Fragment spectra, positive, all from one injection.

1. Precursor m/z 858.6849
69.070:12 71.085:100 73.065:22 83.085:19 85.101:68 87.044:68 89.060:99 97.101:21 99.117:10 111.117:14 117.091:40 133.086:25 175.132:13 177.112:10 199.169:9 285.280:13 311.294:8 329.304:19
Ion C45H96NO13+, likely [M+NH4]+ of C45H92O13; structure open. Likely class: Organooxygen compounds. RT 9.6 min.
Peaks: 329.304 C20H41O3+ | 311.294 C20H39O2+ | 199.169 C12H23O2+ | 175.132 C9H19O3+ | 117.091 C6H13O2+ | 111.117 C8H15+ | 99.117 C7H15+ | 97.101 C7H13+ | 87.044 C4H7O2+ | 85.101 C6H13+ | 83.085 C6H11+ | 73.065 C4H9O+ | 71.085 C5H11+ | 69.070 C5H9+

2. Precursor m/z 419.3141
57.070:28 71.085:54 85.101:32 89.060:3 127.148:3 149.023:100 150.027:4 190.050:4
Ion C26H43O4+, likely [M+H]+ of C26H42O4; structure open. Likely class: Benzene and substituted derivatives. RT 9.8 min.
Ranked candidates for C26H42O4 [M+H]+: 0.30 Diisononyl phthalate, CC(C)CCCCCCOC(=O)c1ccccc1C(=O)OCCCCCCC(C)C | 0.05 Bis(3,5,5-trimethylhexyl) phthalate, CC(CCOC(=O)c1ccccc1C(=O)OCCC(C)CC(C)(C)C)CC(C)(C)C | 0.03 bis(2,4-dimethylheptyl) benzene-1,2-dicarboxylate, CCCC(C)CC(C)COC(=O)c1ccccc1C(=O)OCC(C)CC(C)CCC | 0.62 something else
Peaks: 149.023 C8H5O3+ | 85.101 C6H13+ | 71.085 C5H11+ | 57.070 C4H9+

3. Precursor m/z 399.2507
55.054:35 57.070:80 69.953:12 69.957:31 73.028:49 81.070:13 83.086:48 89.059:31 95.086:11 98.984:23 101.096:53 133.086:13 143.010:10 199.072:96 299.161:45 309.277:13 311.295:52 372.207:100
Best structure, with high confidence: Tri(butoxyethyl)phosphate, CCCCOCCOP(=O)(OCCOCCCC)OCCOCCCC (C18H39O7P, [M+H]+). Likely class: Organic phosphoric acids and derivatives. RT 9.9 min.
Ranked candidates for C18H39O7P [M+H]+: 0.92 Tri(butoxyethyl)phosphate, CCCCOCCOP(=O)(OCCOCCCC)OCCOCCCC | 0.08 something else
Peaks: 299.161 C12H28O6P+ (piece *OP(=O)(OCCOCCCC)OCCOCCCC) | 199.072 C6H16O5P+ | 143.010 C2H8O5P+ | 133.086 C6H13O3+ | 101.096 C6H13O+ (piece *CCOCCCC) | 98.984 H4O4P+ | 95.086 C7H11+ | 89.059 C4H9O2+ | 83.086 C6H11+ | 81.070 C6H9+ | 73.028 C3H5O2+ | 57.070 C4H9+ (piece *CCCC) | 55.054 C4H7+

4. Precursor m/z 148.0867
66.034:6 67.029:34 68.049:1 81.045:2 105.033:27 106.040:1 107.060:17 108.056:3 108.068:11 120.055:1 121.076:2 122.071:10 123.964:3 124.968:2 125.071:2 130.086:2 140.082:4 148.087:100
Ion formula probably C8H10N3+. RT 9.9 min.
Peaks: 148.087 C8H10N3+ precursor | 122.071 C6H8N3+ loss of C2H2 | 121.076 C7H9N2+ loss of HCN | 108.068 C6H8N2+• | 108.056 C5H6N3+ loss of C3H4 | 107.060 C6H7N2+ loss of C2H3N | 81.045 C4H5N2+ loss of C4H5N | 67.029 C3H3N2+ loss of C5H7N | 66.034 C4H4N+ loss of C4H6N2

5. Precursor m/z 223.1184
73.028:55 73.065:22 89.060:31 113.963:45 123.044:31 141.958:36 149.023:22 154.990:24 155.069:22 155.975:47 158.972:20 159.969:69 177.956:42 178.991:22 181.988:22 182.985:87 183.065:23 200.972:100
Small ions: 89.060 C4H9O2+, 73.065 C4H9O+, 73.028 C3H5O2+. RT 10.2 min.

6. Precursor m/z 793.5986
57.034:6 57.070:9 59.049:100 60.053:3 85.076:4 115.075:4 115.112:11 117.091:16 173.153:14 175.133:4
Small ions: 173.153 C10H21O2+, 117.091 C6H13O2+, 115.112 C7H15O+, 59.049 C3H7O+, 57.070 C4H9+, 57.034 C3H5O+. RT 11.1 min.

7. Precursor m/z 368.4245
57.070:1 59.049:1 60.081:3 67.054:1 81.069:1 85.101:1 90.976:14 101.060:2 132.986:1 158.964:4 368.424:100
Small ions: 101.060 C5H9O2+, 60.081 C3H10N+, 57.070 C4H9+. RT 11.5 min.

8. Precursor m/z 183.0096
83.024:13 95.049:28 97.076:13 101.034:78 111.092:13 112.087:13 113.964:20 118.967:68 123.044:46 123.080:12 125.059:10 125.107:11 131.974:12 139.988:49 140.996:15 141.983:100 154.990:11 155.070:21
Small ions: 123.044 C7H7O2+, 95.049 C6H7O+. RT 12.0 min.

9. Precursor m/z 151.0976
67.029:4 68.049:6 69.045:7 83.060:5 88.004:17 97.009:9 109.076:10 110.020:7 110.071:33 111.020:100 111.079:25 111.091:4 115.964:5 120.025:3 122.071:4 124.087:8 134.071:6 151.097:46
Ion formula probably C7H11N4+. RT 12.0 min.

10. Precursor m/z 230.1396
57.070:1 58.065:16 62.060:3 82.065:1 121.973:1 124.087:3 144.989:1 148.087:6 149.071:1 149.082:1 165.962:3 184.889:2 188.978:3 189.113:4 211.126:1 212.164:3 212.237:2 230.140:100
Ion formula probably C12H16N5+. RT 12.0 min.
Peaks: 230.140 C12H16N5+ precursor | 189.113 C10H13N4+ loss of C2H3N | 149.082 C7H9N4+ loss of C5H7N | 148.087 C8H10N3+ loss of C4H6N2 | 124.087 C6H10N3+ loss of C6H6N2 | 82.065 C5H8N+ loss of C7H8N4 | 58.065 C3H8N+ loss of C9H8N4 | 57.070 C4H9+ loss of C8H7N5

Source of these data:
Source given for the study: built environment
Acquired on: Q Exactive
Material: plastic surface swab
Surface location: elevator_DoorClose
Extract: 50% ethanol
Setting: research building
Method: C18 positive ESI Q Exactive Plus
Data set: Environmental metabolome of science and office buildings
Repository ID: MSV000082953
